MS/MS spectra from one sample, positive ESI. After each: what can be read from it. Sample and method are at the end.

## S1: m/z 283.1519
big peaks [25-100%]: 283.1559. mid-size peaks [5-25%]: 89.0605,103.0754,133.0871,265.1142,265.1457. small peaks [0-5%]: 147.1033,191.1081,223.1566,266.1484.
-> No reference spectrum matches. No formula scored well. By mass alone: 89.0605 C4H9O2+. Retention 122 s.

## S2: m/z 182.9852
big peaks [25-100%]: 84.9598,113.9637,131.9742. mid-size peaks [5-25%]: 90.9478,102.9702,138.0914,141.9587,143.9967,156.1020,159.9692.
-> Likely inorganic or metal-containing ion. (p = 0.80). Retention 141 s.

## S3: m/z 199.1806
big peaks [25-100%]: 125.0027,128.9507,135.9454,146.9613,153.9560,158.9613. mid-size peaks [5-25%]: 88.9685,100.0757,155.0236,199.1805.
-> Best ion formula, uncertain: C11H23N2O+. The call may need more than this one scan. Some main peaks are unassigned, so the spectrum may be mixed. Retention 128 s.

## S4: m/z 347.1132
big peaks [25-100%]: 137.0597 [C8H9O2+],149.0599 [C9H9O2+],150.0680 [C9H10O2+•],193.0493 [C10H9O4+],299.0906 [C17H15O5+]. mid-size peaks [5-25%]: 121.0661,147.0444 [C9H7O2+],162.0694,300.0991 [C17H16O5+•],329.1018 [C18H17O6+].
-> Ion formula C18H19O7+; adduct and structure open. (p = 1.00). Retention 130 s.
Possible structures (probability): guaiacylglycerol-beta-vanillic acid ether, COc1cc(C(O)C(CO)Oc2ccc(C(=O)O)cc2OC)ccc1O as [M+H-H2O]+ 0.27; COc1cc(C2Oc3cc(C=O)cc(OC)c3OC2CO)ccc1O as [M+H]+ 0.05; COc1cc(C2Oc3c(OC)cc(C(=O)O)cc3C2CO)ccc1O as [M+H]+ 0.05; none of these 0.63

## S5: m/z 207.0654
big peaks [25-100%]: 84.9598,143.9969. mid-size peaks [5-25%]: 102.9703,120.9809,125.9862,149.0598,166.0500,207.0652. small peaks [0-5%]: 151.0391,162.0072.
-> Likely calcium adduct ion: CaC5H15N2O4+. (p = 0.87). Retention 136 s.

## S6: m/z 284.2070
big peaks [25-100%]: 103.0754 [C5H11O2+ from *CCOCCOC],147.1017 [C7H15O3+ from *CCOCCOCCOC]. mid-size peaks [5-25%]: 89.0604 [C4H9O2+ from *COCCOC],121.0654 [C8H9O+],221.1203,267.1842. small peaks [0-5%]: 99.0448 [C5H7O2+],129.0558,133.0869,197.0140.
-> Likely 2,5,8,11,14,17-Hexaoxaoctadecane, COCCOCCOCCOCCOCCOC (C12H26O6, [M+NH4]+). (p = 0.74). Retention 135 s.
Possible structures for C12H26O6 [M+NH4]+ (probability): 2,5,8,11,14,17-Hexaoxaoctadecane, COCCOCCOCCOCCOCCOC 0.74; none of these 0.26

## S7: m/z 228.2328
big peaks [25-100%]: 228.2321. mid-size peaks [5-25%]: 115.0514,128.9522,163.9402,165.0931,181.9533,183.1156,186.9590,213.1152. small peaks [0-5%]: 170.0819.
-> Best ion formula, uncertain: C14H30NO+. This scan alone may not settle the call. Retention 137 s.

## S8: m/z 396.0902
big peaks [25-100%]: 140.0696,185.0419 [C6H10NaO5+],231.0508 [C9H11O7+]. mid-size peaks [5-25%]: 108.0926,203.0539 [C8H11O6+],225.1528,317.0315,363.2161,364.2906,396.0932 [C15H19NNaO10+ precursor].
-> Tentatively DIMBOA + O-Hex, COc1ccc2c(c1)OC(OC1OC(CO)C(O)C(O)C1O)C(=O)N2O or a related isomer (C15H19NO10, [M+Na]+). This scan alone may not settle the call. (p = 0.63). Retention 120 s.
Possible structures for C15H19NO10 [M+Na]+ (probability): DIMBOA + O-Hex, COc1ccc2c(c1)OC(OC1OC(CO)C(O)C(O)C1O)C(=O)N2O 0.63; O=C1C(OC2OC(CO)C(O)C(O)C2O)Oc2cc(CO)ccc2N1O 0.04; COC(=O)CC(C=CC(=O)O)=C(C#N)OC1OC(CO)C(O)C(O)C1O 0.03; none of these 0.30

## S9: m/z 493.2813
big peaks [25-100%]: 265.0857 [C17H13O3+],493.2808 [C28H37N4O4+ precursor]. mid-size peaks [5-25%]: 98.0964 [C6H12N+],119.0492 [C8H7O+],120.0572 [C8H8O+•],155.1180 [C8H15N2O+],229.2023 [C11H25N4O+],251.0701 [C16H11O3+],266.0887,464.2538 [C27H34N3O4+].
-> Tentatively O=C1C2c3cc(ccc3OC2c2ccc(O)cc2)C2CC(O)=NCCCN1CCCCNCCCN2 or a related isomer (C28H36N4O4, [M+H]+). Likely class: 2-arylbenzofuran flavonoids. (p = 0.52). Retention 133 s.
Possible structures for C28H36N4O4 [M+H]+ (probability): O=C1C2c3cc(ccc3OC2c2ccc(O)cc2)C2CC(O)=NCCCN1CCCCNCCCN2 0.35; O=C1CC2NCCCNCCCCN(CCCN1)C(=O)C=Cc1ccc(O)c(c1)Oc1ccc2cc1 0.12; O=C1CC2NCCCNCCCCN(CCCN1)C(=O)C1c3c(cccc32)OC1c1ccc(O)cc1 0.11; O=C1CC2NCCCCNCCCN(CCCN1)C(=O)C1c3cc2ccc3OC1c1ccc(O)cc1 0.06; none of these 0.36

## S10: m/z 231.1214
big peaks [25-100%]: 83.0857 [C6H11+],84.9605,111.0805 [C7H11O+],157.0879,175.0968 [C8H15O4+],213.1154. mid-size peaks [5-25%]: 174.1298,176.9406,204.9352,208.9578.
-> Ion formula C11H19O5+; adduct and structure open. This scan alone may not settle the call. (p = 0.97). Retention 134 s.
Possible structures for C11H18O5 [M+H]+ (probability): 8-(oxiran-2-ylmethoxy)-8-oxooctanoic acid, O=C(O)CCCCCCC(=O)OCC1CO1 0.22; O=C1CCCCCCC(=O)OC(CO)CO1 (in silico) 0.03; none of these 0.75

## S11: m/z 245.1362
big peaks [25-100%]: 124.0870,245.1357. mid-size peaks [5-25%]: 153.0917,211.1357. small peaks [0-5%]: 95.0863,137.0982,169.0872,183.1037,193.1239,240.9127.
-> Best ion formula, uncertain: C10H22NaO5+. This scan alone may not settle the call. Retention 128 s.

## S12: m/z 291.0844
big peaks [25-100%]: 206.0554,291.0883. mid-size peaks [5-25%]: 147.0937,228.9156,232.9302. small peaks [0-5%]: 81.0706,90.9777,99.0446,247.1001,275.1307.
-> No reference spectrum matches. No formula scored well. By mass alone: 99.0446 C5H7O2+, 81.0706 C6H9+. Retention 138 s.

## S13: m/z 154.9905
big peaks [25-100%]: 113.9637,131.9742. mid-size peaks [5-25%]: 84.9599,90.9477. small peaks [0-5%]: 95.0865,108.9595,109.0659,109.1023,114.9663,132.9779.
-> Likely inorganic or metal-containing ion. (p = 0.80). Retention 129 s.

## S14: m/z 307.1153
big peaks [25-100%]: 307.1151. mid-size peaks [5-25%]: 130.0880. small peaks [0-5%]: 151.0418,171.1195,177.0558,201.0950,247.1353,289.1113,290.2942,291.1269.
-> Best ion formula, uncertain: C14H20NaO6+. This scan alone may not settle the call. Retention 132 s.

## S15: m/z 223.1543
big peaks [25-100%]: 103.0754 [C5H11O2+]. mid-size peaks [5-25%]: 113.9636,137.0488,141.9585,155.9747,159.9694,165.0545,179.0578,196.0604,200.9727.
-> [M+H]+ of C10H22O5; probably Tetraglyme, COCCOCCOCCOCCOC or a near isomer. (p = 0.71). Retention 122 s.
Possible structures for C10H22O5 [M+H]+ (probability): Tetraglyme, COCCOCCOCCOCCOC 0.44; none of these 0.56

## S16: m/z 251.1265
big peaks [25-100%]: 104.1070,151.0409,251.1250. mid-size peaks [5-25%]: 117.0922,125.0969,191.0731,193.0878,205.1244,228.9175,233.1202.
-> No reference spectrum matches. No formula scored well. By mass alone: 125.0969 C8H13O+, 104.1070 C5H14NO+. Retention 137 s.

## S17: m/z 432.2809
big peaks [25-100%]: 89.0598 [C4H9O2+ from *CCOCCO],133.0859 [C6H13O3+ from *CCOCCOCCO]. mid-size peaks [5-25%]: 87.0441 [C4H7O2+],134.0892,177.1122 [C8H17O4+ from *CCOCCOCCOCCO],415.2536 [C18H39O10+]. small peaks [0-5%]: 90.0630,221.1384,283.1745,416.2570.
-> Likely Nonaethylene glycol, OCCOCCOCCOCCOCCOCCOCCOCCOCCO (C18H38O10, [M+NH4]+). Likely class: Organooxygen compounds. (p = 0.88). Retention 126 s.
Possible structures for C18H38O10 [M+NH4]+ (probability): Nonaethylene glycol, OCCOCCOCCOCCOCCOCCOCCOCCOCCO 0.88; none of these 0.12

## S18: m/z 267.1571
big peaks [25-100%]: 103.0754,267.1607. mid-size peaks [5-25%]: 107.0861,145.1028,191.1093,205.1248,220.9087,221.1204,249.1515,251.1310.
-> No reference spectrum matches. No formula scored well. Retention 134 s.

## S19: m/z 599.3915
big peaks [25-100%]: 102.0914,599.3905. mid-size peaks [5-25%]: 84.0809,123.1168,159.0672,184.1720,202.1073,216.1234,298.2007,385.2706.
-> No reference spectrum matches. Candidate ion formulas, none certain: C31H55N2O9+, score 0.15. By mass alone: 123.1168 C9H15+, 84.0809 C5H10N+. Retention 132 s.

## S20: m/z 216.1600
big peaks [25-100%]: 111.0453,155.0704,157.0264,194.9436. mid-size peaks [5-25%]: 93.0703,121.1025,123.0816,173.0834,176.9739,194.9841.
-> Best ion formula, uncertain: C11H22NO3+. This scan alone may not settle the call. Some main peaks are unassigned, so the spectrum may be mixed. Retention 129 s.

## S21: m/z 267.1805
big peaks [25-100%]: 103.0754 [C5H11O2+ from *CCOCCOC]. mid-size peaks [5-25%]: 104.0788,147.1016 [C7H15O3+ from *CCOCCOCCOC]. small peaks [0-5%]: 87.0441 [C4H7O2+],89.0598.
-> Likely 2,5,8,11,14,17-Hexaoxaoctadecane, COCCOCCOCCOCCOCCOC (C12H26O6, [M+H]+). (p = 0.73). Retention 131 s.
Possible structures for C12H26O6 [M+H]+ (probability): 2,5,8,11,14,17-Hexaoxaoctadecane, COCCOCCOCCOCCOCCOC 0.73; none of these 0.27

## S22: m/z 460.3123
big peaks [25-100%]: 89.0597 [C4H9O2+],118.0862,133.0859 [C6H13O3+],144.0443,345.1670. mid-size peaks [5-25%]: 177.1142 [C11H15NO+•],184.1215,205.0467,415.2558 [C18H39O10+],460.3159 [C20H46NO10+ precursor].
-> Ion formula C20H46NO10+; adduct and structure open. This scan alone may not settle the call. (p = 0.95). Retention 126 s.

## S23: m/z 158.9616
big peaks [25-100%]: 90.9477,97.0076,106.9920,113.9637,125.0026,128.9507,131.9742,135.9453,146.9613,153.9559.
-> Likely inorganic or metal-containing ion. (p = 0.80). Retention 142 s.

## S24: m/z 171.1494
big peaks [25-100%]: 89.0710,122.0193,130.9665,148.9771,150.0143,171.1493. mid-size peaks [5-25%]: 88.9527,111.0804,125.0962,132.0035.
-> Best ion formula, uncertain: C9H19N2O+. The call may need more than this one scan. Some main peaks are unassigned, so the spectrum may be mixed. Retention 122 s.

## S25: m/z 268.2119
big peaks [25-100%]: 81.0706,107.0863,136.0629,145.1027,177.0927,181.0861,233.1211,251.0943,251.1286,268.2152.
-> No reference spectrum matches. No formula scored well. By mass alone: 107.0863 C8H11+, 81.0706 C6H9+. Retention 123 s.

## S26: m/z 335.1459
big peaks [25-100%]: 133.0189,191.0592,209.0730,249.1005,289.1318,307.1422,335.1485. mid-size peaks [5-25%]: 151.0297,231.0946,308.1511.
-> Likely metal adduct ion. (p = 0.56). Retention 142 s.

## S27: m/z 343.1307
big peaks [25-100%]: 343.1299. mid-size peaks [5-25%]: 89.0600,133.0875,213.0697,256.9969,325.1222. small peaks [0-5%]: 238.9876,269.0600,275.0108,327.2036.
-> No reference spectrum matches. No formula scored well. By mass alone: 89.0600 C4H9O2+. Retention 121 s.

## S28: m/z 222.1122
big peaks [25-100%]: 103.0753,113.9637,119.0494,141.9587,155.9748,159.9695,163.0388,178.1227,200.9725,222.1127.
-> Best ion formula, uncertain: C12H16NO3+. Retention 141 s.

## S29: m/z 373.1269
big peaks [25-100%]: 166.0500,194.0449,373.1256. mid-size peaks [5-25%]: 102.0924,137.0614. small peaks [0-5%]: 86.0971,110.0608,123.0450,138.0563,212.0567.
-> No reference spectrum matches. No formula scored well. By mass alone: 110.0608 C6H8NO+, 86.0971 C5H12N+. Retention 122 s.

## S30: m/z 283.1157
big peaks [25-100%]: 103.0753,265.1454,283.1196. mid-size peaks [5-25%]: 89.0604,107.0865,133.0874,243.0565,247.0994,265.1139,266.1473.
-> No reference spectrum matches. No formula scored well. By mass alone: 89.0604 C4H9O2+. Retention 123 s.

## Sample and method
Source: Zea mays with Bacillus subtilis
Acquired on: Q-Exactive
Preparation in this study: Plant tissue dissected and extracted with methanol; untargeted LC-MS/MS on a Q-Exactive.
This injection: extract: methanol; material: corn plant tissue; treatment: Bacillus subtilis inoculation
Dataset: Corn-Bacillus Interaction V
